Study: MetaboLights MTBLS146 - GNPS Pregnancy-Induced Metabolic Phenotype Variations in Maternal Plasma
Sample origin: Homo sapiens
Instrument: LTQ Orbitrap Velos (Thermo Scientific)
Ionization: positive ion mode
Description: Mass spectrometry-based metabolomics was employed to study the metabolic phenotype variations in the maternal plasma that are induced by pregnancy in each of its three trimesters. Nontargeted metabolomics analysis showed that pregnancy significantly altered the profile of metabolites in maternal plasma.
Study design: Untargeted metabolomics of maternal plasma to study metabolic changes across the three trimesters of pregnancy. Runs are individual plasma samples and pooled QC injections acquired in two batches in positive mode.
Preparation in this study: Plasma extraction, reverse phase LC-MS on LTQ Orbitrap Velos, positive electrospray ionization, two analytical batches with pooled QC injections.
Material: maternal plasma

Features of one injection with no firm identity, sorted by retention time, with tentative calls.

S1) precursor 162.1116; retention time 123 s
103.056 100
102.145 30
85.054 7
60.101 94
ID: Ion formula probably C7H16NO3+. A better scan would help confirm this. Much of the strong signal is not assigned to this ion.

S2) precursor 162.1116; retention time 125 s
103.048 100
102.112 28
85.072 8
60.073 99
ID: Ion formula probably C7H16NO3+. A better scan would help confirm this. Much of the strong signal is not assigned to this ion.

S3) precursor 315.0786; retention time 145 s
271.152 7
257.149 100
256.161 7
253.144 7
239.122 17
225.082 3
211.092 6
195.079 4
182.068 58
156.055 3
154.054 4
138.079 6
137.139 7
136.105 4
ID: Ion formula probably C10H16N2NaO8+. A better scan would help confirm this. Much of the strong signal is not assigned to this ion.

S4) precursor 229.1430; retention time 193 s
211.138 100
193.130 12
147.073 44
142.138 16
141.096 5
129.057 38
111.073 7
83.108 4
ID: Ion formula probably C12H21O4+. A better scan would help confirm this. Much of the strong signal is not assigned to this ion.

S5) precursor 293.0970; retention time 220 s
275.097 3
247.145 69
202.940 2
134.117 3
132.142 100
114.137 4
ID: Ion formula probably C10H17N2O8+. This ion alone may not settle the call. Much of the strong signal is not assigned to this ion.

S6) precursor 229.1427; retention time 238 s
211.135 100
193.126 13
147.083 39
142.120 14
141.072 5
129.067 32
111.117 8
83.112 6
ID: Ion formula probably C12H21O4+. A better scan would help confirm this.

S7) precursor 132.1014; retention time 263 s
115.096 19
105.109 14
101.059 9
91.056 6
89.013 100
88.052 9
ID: Ion formula probably C6H14NO2+. A better scan would help confirm this. Much of the strong signal is not assigned to this ion.

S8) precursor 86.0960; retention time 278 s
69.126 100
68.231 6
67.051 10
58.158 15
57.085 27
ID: Ion formula probably C5H12N+. A better scan would help confirm this. Much of the strong signal is not assigned to this ion.
